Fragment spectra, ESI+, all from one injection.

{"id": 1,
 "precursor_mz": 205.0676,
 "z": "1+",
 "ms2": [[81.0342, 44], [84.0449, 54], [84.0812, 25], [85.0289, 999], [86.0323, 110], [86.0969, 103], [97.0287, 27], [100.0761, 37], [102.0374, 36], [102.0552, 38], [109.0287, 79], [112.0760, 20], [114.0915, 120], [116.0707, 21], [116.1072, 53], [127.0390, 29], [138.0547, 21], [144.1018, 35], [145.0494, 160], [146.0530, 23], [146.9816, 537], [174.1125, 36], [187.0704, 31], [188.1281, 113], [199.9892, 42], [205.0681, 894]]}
No annotation. Retention 18 s.

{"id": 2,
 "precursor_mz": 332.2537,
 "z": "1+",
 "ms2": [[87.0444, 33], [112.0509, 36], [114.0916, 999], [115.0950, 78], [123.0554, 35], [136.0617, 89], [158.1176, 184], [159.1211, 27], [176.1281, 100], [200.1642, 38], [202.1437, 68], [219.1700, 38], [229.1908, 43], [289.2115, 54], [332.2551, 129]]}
Candidate ion formulas, none certain: C16H34N3O4+ (91% of fragment height). Retention 31 s.

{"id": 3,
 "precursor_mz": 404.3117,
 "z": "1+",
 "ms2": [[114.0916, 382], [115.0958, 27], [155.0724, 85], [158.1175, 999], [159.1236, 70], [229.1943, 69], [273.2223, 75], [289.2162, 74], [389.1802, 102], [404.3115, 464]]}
Candidate ion formulas, none certain: C20H42N3O5+ (66% of fragment height). Retention 94 s.

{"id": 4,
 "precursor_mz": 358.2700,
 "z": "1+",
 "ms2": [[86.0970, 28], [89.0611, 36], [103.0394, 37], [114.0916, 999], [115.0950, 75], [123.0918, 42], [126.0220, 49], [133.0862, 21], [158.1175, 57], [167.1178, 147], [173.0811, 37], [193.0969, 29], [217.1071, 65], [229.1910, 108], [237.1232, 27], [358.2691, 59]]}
Candidate ion formulas, none certain: C18H36N3O4+ (82% of fragment height). Retention 116 s.

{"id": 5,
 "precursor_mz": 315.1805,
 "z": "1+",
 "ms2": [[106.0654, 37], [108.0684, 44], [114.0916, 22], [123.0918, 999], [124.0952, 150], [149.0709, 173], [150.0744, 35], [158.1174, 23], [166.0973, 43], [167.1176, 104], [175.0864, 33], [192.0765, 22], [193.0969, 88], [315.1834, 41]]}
Fragments with one fitting formula: 123.0918 C7H11N2+. Candidate ion formulas, none certain: C17H23N4O2+ (85% of fragment height). Retention 129 s.

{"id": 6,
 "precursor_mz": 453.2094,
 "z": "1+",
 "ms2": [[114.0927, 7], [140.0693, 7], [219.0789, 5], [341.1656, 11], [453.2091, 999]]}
Composition C18H38KO10+; not identified further. This ion alone may not settle the call. Retention 134 s.

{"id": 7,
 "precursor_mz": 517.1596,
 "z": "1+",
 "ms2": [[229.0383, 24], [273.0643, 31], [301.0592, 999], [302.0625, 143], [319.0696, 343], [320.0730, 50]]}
Candidate ion formulas, none certain: C20H29N4O10S+ (100% of fragment height). Retention 146 s.

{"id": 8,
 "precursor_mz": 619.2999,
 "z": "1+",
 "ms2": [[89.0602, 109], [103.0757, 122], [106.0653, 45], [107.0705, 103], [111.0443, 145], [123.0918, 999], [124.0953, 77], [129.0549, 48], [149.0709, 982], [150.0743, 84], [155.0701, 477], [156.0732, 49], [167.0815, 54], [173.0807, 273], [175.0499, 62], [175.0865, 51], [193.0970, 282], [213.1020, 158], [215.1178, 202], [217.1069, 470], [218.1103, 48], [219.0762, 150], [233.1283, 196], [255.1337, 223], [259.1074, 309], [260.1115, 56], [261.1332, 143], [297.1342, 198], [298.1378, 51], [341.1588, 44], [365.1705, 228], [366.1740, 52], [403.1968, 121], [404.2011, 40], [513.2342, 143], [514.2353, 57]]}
Fragments with one fitting formula: 123.0918 C7H11N2+, 107.0705 C4H11O3+, 89.0602 C4H9O2+. Retention 203 s.

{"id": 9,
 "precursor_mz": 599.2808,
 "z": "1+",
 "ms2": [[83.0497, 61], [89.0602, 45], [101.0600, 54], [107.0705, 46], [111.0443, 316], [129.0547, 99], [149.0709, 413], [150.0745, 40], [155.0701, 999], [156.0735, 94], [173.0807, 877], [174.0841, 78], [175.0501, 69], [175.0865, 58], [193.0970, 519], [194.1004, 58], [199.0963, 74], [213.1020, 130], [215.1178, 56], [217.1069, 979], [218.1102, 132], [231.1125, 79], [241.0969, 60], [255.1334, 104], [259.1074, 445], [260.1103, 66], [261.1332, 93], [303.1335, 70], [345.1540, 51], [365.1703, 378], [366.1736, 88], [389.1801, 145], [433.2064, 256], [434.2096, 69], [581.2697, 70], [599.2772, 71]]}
Candidate ion formulas, none certain: C28H43N2O12+ (91% of fragment height). Under C28H43N2O12+: peaks explained: 581.2697 C28H41N2O11+, 389.1801 C18H29O9+, 365.1703 C18H25N2O6+, 345.1540 C16H25O8+, 303.1335 C16H19N2O4+, 261.1332 C12H21O6+, 259.1074 C14H15N2O3+, 255.1334 C12H19N2O4+, 241.0969 C14H13N2O2+, 231.1125 C13H15N2O2+, 217.1069 C10H17O5+, 215.1178 C13H15N2O+, 213.1020 C13H13N2O+, 199.0963 C10H15O4+, 193.0970 C10H13N2O2+, 175.0501 C9H7N2O2+, 173.0807 C8H13O4+, 149.0709 C8H9N2O+, 129.0547 C6H9O3+, 111.0443 C6H7O2+, 107.0705 C4H11O3+, 101.0600 C5H9O2+, 89.0602 C4H9O2+, 83.0497 C5H7O+. Retention 227 s.

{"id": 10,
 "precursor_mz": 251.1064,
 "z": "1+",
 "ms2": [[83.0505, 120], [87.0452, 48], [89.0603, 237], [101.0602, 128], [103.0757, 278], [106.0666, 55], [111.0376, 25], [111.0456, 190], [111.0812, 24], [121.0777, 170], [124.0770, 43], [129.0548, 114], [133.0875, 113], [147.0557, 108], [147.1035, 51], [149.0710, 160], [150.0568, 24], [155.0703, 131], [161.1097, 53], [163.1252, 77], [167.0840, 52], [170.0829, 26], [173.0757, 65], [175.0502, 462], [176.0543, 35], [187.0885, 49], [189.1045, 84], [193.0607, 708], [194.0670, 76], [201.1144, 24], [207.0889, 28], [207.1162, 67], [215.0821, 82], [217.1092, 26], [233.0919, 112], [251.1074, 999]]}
Fragments with one fitting formula: 101.0602 C5H9O2+, 89.0603 C4H9O2+, 87.0452 C4H7O2+. Often a marker: 89.0603 (polyethylene glycol unit); isomers are possible. Retention 260 s.

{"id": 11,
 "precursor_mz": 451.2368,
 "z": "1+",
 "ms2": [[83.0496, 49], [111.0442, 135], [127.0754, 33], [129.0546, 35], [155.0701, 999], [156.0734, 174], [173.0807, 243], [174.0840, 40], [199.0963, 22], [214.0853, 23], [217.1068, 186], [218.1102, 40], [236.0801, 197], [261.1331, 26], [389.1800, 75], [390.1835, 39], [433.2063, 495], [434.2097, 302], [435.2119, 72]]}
Precursor loses NH3 to 434.2097. Candidate ion formulas, none certain: C22H35N4O4S+ (84% of fragment height). Under C22H35N4O4S+: assigned ions: 434.2097 C22H32N3O4S+, 173.0807 C8H13O4+, 111.0442 C6H7O2+, 83.0496 C5H7O+. Retention 263 s.

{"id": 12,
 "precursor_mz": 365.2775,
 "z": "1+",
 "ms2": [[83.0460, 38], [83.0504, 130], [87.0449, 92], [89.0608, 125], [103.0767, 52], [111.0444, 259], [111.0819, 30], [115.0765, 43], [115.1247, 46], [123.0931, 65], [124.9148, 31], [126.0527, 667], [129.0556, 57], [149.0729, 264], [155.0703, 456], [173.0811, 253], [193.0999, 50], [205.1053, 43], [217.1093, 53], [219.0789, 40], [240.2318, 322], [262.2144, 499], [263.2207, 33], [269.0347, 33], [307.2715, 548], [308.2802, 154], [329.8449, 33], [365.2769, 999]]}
Likely Lauramidopropyl betaine, CCCCCCCCCCCC(=O)NCCC[N+](C)(C)CC(=O)[O-] or a close isomer (C19H38N2O3, [M+Na]+). Likely class: Carboxylic acids and derivatives. This ion alone may not settle the call. (p = 0.88). Retention 284 s.
Annotated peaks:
m/z 83.0460 C3H8NaO+
m/z 87.0449 C4H7O2+
m/z 111.0444 C6H7O2+
m/z 115.0765 C6H11O2+
m/z 126.0527 C4H9NNaO2+
m/z 129.0556 C6H9O3+
m/z 240.2318 C15H30NO+
m/z 262.2144 C15H29NNaO+
m/z 307.2715 C17H36N2NaO+ (loss of C2H2O2)
m/z 365.2769 C19H38N2NaO3+ precursor

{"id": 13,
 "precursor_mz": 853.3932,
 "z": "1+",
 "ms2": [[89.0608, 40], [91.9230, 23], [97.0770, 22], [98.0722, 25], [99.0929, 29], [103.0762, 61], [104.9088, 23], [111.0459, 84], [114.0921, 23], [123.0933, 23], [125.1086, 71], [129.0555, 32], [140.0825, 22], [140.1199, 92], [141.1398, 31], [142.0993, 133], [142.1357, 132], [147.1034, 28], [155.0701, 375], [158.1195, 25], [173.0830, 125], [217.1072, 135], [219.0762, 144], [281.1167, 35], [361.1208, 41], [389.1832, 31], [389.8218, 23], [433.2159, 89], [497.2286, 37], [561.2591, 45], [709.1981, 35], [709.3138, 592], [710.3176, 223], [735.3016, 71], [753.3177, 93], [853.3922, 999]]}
Fragments with one fitting formula: 141.1398 C8H17N2+, 129.0555 C6H9O3+, 103.0762 C5H11O2+, 89.0608 C4H9O2+. Retention 290 s.

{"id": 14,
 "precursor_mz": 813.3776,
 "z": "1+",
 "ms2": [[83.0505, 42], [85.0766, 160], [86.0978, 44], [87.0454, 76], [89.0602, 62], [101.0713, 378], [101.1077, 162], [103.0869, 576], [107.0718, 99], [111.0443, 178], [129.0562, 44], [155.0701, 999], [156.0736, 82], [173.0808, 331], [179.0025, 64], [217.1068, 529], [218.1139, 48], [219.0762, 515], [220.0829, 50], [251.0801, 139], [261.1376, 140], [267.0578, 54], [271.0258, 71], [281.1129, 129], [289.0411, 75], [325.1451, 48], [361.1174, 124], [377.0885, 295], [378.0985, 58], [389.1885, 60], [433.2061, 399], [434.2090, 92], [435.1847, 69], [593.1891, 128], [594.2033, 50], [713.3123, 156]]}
Fragments with one fitting formula: 103.0869 C4H11N2O+, 101.1077 C5H13N2+, 101.0713 C4H9N2O+, 89.0602 C4H9O2+, 85.0766 C4H9N2+. Retention 291 s.

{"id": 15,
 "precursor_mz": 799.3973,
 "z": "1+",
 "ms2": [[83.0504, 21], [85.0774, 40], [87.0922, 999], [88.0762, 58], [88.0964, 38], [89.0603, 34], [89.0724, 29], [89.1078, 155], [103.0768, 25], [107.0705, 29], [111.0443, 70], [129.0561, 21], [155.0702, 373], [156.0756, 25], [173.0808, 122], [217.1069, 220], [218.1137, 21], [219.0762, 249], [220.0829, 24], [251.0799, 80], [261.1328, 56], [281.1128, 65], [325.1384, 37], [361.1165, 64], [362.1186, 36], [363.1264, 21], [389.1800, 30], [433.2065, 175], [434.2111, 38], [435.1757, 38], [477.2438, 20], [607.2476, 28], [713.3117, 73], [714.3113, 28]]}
Fragments with one fitting formula: 89.1078 C4H13N2+, 88.0762 C4H10NO+, 87.0922 C4H11N2+. Retention 292 s.

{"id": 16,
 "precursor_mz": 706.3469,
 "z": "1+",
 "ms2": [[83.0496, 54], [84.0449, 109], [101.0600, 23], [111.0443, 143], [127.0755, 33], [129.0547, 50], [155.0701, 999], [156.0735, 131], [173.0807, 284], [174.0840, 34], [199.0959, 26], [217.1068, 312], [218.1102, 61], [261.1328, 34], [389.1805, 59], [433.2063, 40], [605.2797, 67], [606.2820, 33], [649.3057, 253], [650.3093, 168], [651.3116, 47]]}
Fragments with one fitting formula: 84.0449 C4H6NO+, 83.0496 C5H7O+. Retention 296 s.

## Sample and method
Source: Homo sapiens
MS platform: Q Exactive
Study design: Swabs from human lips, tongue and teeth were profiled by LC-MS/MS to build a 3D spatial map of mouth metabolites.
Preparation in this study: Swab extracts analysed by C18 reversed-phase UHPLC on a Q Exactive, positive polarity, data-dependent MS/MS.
Material: mouth swab
Method: C18 RP-UHPLC, Q Exactive, positive mode
Dataset: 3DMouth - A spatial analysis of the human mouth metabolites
Tags: Human, Swab, Mouth, Teeth
